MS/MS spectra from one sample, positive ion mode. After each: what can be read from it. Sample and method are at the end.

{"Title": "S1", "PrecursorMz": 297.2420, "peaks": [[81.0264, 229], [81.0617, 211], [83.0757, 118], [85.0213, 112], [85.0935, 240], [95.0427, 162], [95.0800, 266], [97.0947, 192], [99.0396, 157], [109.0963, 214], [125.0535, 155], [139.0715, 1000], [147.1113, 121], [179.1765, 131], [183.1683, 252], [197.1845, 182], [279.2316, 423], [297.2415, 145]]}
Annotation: Precursor loses H2O to 279.2316. Best ion formula, uncertain: C18H33O3+. A better scan would help confirm this. Some main peaks are unassigned, so the spectrum may be mixed. Retention time: 332 s.

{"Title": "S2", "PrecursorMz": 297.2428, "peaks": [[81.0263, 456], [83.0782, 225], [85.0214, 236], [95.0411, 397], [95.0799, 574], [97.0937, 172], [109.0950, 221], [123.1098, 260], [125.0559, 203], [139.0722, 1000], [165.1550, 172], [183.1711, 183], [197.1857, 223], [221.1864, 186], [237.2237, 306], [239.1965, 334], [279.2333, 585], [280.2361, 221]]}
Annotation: Composition C18H33O3+; not identified further. A better scan would help confirm this. Some main peaks are unassigned, so the spectrum may be mixed. Retention time: 333 s.

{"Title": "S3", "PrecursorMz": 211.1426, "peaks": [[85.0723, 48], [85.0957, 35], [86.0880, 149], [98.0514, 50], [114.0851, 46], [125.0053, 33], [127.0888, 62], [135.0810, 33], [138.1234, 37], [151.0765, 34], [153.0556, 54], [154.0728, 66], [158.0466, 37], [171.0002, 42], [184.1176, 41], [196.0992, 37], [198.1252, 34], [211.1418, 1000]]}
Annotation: Composition C11H19N2O2+; not identified further. A better scan would help confirm this. Retention time: 334 s.

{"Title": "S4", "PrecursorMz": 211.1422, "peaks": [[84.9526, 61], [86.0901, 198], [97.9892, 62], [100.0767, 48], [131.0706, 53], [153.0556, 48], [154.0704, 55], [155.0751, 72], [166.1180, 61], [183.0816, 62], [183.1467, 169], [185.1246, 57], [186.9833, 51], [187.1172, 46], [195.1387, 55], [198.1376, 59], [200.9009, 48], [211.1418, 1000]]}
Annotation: Precursor loses CO to 183.1467. Composition C11H19N2O2+; not identified further. A better scan would help confirm this. Retention time: 335 s.

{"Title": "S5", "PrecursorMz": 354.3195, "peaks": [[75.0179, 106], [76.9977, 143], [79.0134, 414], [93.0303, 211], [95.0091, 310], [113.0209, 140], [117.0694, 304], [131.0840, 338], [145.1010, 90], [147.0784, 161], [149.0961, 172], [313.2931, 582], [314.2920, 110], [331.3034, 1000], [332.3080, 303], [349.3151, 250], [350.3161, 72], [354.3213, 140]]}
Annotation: By mass alone: 145.1010 C11H13+, 117.0694 C9H9+. No confident formula. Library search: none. Retention time: 340 s.

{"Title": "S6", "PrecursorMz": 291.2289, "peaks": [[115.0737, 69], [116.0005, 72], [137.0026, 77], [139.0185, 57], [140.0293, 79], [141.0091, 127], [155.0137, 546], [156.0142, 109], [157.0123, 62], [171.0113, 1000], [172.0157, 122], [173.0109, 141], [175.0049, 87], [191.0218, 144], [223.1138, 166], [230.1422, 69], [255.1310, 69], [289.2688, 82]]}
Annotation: Best ion formula, uncertain: C17H32NaO2+. Another ion of the same compound would help confirm this. Some main peaks are unassigned, so the spectrum may be mixed. Retention time: 344 s.

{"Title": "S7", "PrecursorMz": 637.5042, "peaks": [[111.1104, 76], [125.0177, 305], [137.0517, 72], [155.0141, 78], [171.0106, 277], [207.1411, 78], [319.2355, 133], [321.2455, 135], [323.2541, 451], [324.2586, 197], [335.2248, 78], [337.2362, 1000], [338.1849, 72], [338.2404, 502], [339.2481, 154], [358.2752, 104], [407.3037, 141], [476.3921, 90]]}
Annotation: Best ion formula, uncertain: C38H69O7+. Another ion of the same compound would help confirm this. Some main peaks are unassigned, so the spectrum may be mixed. Retention time: 350 s.

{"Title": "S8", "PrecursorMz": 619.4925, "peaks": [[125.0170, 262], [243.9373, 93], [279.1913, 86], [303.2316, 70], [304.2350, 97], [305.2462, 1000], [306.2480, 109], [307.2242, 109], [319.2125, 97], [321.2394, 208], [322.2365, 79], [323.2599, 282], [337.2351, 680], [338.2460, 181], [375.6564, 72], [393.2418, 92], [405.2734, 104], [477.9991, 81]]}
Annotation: Assigned ions: 337.2351 C20H33O4+, 321.2394 C20H33O3+, 307.2242 C19H31O3+, 305.2462 C20H33O2+. Best ion formula, uncertain: C38H67O6+. Estimated probability 0.67. Retention time: 351 s.

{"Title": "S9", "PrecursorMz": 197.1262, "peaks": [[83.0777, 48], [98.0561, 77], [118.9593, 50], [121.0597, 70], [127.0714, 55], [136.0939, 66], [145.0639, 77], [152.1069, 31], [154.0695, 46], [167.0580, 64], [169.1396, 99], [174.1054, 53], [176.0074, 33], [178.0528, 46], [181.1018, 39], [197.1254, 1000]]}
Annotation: Best ion formula, uncertain: C8H18N2NaO2+. A better scan would help confirm this. Retention time: 352 s.

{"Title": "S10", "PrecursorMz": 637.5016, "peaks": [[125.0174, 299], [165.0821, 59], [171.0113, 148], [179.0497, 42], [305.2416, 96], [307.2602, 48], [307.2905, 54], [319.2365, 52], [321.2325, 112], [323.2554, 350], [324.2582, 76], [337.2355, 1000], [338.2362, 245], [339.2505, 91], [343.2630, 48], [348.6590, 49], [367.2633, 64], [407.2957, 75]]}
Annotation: Best ion formula, uncertain: C38H69O7+. Another ion of the same compound would help confirm this. Estimated probability 0.50. Retention time: 352 s.

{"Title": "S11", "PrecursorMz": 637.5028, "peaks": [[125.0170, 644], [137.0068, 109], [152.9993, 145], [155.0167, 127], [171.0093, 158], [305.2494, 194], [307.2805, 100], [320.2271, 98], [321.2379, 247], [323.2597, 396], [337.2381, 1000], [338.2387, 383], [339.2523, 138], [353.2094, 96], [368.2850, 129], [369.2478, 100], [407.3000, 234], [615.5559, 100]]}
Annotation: Best ion formula, uncertain: C38H69O7+. Another ion of the same compound would help confirm this. Retention time: 353 s.

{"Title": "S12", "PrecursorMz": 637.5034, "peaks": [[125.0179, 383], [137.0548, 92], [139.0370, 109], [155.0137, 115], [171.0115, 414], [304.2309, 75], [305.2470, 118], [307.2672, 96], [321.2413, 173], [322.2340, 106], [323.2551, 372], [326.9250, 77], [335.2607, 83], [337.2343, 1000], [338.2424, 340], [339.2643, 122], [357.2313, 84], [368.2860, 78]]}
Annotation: Best ion formula, uncertain: C38H69O7+. Another ion of the same compound would help confirm this. Estimated probability 0.65. Retention time: 354 s.

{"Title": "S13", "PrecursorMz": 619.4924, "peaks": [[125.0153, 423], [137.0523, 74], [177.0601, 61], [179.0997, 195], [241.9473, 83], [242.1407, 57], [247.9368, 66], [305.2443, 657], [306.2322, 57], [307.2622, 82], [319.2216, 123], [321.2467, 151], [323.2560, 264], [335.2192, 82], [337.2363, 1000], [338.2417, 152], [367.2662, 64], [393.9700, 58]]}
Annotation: Best ion formula, uncertain: C38H67O6+. A better scan would help confirm this. Estimated probability 0.70. Retention time: 354 s.

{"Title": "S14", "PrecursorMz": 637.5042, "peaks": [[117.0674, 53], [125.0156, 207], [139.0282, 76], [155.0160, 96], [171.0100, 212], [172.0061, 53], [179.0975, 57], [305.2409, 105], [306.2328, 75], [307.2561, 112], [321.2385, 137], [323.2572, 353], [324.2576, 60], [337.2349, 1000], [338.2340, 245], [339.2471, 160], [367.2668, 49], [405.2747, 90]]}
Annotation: Best ion formula, uncertain: C38H69O7+. Another ion of the same compound would help confirm this. Estimated probability 0.67. Retention time: 355 s.

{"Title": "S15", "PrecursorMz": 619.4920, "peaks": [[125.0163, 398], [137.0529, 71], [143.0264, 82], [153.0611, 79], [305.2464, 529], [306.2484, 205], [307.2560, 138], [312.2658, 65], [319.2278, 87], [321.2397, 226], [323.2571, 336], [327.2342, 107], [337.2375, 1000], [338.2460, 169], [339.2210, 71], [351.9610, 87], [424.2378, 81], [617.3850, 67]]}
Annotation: Assigned ions: 337.2375 C20H33O4+, 323.2571 C20H35O3+, 305.2464 C20H33O2+. Best ion formula, uncertain: C38H67O6+. Estimated probability 0.71. Retention time: 355 s.

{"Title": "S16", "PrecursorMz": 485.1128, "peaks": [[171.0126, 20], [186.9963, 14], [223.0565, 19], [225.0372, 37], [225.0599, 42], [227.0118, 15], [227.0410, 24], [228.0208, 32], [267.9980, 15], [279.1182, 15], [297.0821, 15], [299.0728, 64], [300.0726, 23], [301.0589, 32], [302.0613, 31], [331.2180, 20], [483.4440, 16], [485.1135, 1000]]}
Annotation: Best ion formula, uncertain: C23H21F3N2NaO3S+. Another ion of the same compound would help confirm this. Estimated probability 0.73. Retention time: 356 s.

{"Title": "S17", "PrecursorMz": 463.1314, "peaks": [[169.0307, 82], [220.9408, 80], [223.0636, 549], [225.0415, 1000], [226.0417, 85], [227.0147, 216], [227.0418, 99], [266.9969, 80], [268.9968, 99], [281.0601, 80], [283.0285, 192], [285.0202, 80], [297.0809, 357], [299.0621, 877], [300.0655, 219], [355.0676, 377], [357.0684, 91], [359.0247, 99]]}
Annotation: Best ion formula, uncertain: C23H22F3N2O3S+. A better scan would help confirm this. Estimated probability 0.82. Retention time: 357 s.

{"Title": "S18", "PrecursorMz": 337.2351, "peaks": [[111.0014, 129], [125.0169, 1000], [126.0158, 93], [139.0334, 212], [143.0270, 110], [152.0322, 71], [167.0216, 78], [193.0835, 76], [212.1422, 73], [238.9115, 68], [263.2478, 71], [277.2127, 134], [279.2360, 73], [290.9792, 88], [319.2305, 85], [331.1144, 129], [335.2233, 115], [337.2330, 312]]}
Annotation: Precursor loses C2H4O2 to 277.2127. No confident formula. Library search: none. Retention time: 358 s.

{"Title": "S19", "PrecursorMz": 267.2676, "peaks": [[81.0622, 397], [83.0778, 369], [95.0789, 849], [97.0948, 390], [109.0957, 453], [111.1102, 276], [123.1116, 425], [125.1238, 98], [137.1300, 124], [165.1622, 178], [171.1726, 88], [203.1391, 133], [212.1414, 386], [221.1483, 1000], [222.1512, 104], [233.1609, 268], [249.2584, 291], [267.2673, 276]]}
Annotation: No confident formula. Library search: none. Retention time: 359 s.

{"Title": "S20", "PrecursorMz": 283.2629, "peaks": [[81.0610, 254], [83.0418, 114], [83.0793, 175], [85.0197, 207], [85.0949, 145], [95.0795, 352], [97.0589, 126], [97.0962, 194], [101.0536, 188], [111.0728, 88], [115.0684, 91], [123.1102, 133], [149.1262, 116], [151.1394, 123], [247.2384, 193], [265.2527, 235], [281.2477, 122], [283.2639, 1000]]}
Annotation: Precursor loses H2O to 265.2527. Best ion formula, uncertain: C18H35O2+. Some main peaks are unassigned, so the spectrum may be mixed. Retention time: 361 s.

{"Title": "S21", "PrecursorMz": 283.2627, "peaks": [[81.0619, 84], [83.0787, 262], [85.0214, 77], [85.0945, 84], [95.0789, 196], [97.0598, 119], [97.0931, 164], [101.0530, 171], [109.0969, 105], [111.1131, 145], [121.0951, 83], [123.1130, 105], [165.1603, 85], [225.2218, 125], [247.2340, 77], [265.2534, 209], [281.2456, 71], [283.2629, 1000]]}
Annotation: Main product ions: 265.2534 C18H33O+, 225.2218 C15H29O+. Composition C18H35O2+; not identified further. Retention time: 362 s.

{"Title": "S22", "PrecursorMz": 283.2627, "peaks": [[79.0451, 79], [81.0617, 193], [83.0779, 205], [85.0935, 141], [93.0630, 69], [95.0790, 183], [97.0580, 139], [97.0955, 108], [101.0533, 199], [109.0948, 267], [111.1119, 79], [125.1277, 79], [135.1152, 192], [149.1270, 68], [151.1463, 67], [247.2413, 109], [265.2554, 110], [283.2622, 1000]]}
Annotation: Precursor loses 2 H2O to 247.2413. Peaks explained: 247.2413 C18H31+, 135.1152 C10H15+. Best ion formula, uncertain: C18H35O2+. Retention time: 362 s.

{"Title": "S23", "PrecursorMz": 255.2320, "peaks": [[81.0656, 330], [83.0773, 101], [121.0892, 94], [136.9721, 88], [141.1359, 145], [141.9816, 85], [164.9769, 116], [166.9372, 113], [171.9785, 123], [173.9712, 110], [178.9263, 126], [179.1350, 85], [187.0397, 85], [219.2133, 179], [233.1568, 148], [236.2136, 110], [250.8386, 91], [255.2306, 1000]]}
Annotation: Composition C16H31O2+; not identified further. A better scan would help confirm this. Retention time: 365 s.

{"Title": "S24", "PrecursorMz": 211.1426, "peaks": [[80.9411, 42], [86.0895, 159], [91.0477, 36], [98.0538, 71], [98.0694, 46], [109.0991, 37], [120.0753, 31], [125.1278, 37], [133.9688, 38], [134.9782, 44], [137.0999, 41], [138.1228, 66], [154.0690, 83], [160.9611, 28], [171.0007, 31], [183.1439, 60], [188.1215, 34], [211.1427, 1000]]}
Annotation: Composition C11H19N2O2+; not identified further. A better scan would help confirm this. Retention time: 366 s.

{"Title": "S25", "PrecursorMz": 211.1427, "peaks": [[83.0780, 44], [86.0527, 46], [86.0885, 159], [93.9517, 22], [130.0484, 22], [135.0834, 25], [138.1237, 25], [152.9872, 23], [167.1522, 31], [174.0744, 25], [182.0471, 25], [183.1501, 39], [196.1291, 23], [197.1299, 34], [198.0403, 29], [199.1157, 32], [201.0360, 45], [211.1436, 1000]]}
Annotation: Precursor loses CO2 to 167.1522. Composition C11H19N2O2+; not identified further. A better scan would help confirm this. Retention time: 367 s.

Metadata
Study organism: Homo sapiens
Mass spectrometer: maXis
Material: culture supernatant
Setting: aerobic
Method: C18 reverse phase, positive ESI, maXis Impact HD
Extract: SPE, 100% methanol elution
Medium: tryptic soy broth
Study: HMP cultures full set
Keywords: bacteria, cultures, gut
Repository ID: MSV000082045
